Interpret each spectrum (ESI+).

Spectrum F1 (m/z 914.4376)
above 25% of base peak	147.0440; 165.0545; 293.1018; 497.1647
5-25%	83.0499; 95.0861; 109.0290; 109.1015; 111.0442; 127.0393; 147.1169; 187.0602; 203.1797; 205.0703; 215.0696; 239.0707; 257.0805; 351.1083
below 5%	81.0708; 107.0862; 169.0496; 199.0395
Fragments: 293.1018 C15H17O6+, 165.0545 C9H9O3+, 147.0440 C9H7O2+. Tentative composition C44H68NO19+. Confidence 0.51. Retention 355 s.

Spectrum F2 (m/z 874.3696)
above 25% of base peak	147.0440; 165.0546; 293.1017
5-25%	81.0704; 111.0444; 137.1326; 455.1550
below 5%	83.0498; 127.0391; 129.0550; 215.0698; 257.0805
By mass alone: 137.1326 C10H17+, 111.0444 C6H7O2+, 81.0704 C6H9+. Retention 355 s.

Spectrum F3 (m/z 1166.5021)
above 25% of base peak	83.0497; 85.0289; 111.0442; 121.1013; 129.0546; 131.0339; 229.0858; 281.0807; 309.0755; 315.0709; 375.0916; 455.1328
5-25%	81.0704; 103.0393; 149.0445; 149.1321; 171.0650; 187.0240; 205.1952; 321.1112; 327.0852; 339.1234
By mass alone: 149.1321 C11H17+, 121.1013 C9H13+, 103.0393 C4H7O3+, 85.0289 C4H5O2+, 83.0497 C5H7O+, 81.0704 C6H9+. Retention 356 s.

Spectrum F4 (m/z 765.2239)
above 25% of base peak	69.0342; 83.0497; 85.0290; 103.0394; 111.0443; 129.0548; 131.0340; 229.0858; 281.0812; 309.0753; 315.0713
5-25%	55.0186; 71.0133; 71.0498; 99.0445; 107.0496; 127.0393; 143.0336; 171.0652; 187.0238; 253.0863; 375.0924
Fragment formulas: 131.0340 C5H7O4+, 129.0548 C6H9O3+, 111.0443 C6H7O2+. Tentative composition C35H41O19+. Confidence 0.81. Retention 357 s.

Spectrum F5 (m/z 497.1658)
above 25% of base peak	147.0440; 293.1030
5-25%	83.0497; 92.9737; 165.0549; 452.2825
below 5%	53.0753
Fragments: 293.1030 C15H17O6+, 147.0440 C9H7O2+, 83.0497 C5H7O+. Tentative composition C23H29O12+. Confidence 0.74. Retention 357 s.

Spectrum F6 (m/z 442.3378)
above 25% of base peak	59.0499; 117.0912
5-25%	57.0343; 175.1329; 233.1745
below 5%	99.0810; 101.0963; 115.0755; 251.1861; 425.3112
Fragment formulas: 175.1329 C9H19O3+, 117.0912 C6H13O2+, 59.0499 C3H7O+. [M+NH4]+ of C21H44O8, probably PPG (7), CC(O)COC(C)COC(C)COC(C)COC(C)COC(C)COC(C)CO. Likely class: Organooxygen compounds. Confidence 0.86. Retention 371 s.
Ranked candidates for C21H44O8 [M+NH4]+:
- PPG (7), CC(O)COC(C)COC(C)COC(C)COC(C)COC(C)COC(C)CO: 86%
- CC(O)COCC(C)OCC(C)OCC(C)OCC(C)OCC(C)OCC(C)O: 3%
- other: 11%

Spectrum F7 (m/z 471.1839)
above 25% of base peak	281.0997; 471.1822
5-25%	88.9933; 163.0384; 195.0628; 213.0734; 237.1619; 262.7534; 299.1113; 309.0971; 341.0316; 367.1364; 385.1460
Fragment formulas: 385.1460 C16H26NaO9+, 367.1364 C16H24NaO8+, 299.1113 C12H20NaO7+, 281.0997 C12H18NaO6+, 213.0734 C8H14NaO5+, 195.0628 C8H12NaO4+. [M+Na]+ of C20H32O11, probably CC(O)CC(=O)OC(C)CC(=O)OC(C)CC(=O)OC(C)CC(=O)OC(C)CC(=O)O. Likely class: Carboxylic acids and derivatives. Confidence 0.76. Retention 380 s.
Ranked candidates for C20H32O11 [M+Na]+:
- CC(O)CC(=O)OC(C)CC(=O)OC(C)CC(=O)OC(C)CC(=O)OC(C)CC(=O)O: 76%
- other: 24%

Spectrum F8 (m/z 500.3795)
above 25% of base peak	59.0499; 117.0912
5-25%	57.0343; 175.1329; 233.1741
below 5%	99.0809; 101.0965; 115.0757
Main product ions: 175.1329 C9H19O3+, 117.0912 C6H13O2+, 59.0499 C3H7O+, 57.0343 C3H5O+. [M+NH4]+ of C24H50O9, probably PPG (8), CC(O)COC(C)COC(C)COC(C)COC(C)COC(C)COC(C)COC(C)CO. Likely class: Organooxygen compounds. Confidence 0.72. Retention 399 s.
Ranked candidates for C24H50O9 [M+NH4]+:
- PPG (8), CC(O)COC(C)COC(C)COC(C)COC(C)COC(C)COC(C)COC(C)CO: 72%
- CC(O)COC(C)COC(C)COC(C)COCC(C)OCC(C)OCC(C)OCC(C)O: 6%
- other: 22%

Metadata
Source: Rhaphiolepis umbellata
Acquired on: Orbitrap Fusion
Material: leaf
Setting: botanical garden, adult live plants
Title: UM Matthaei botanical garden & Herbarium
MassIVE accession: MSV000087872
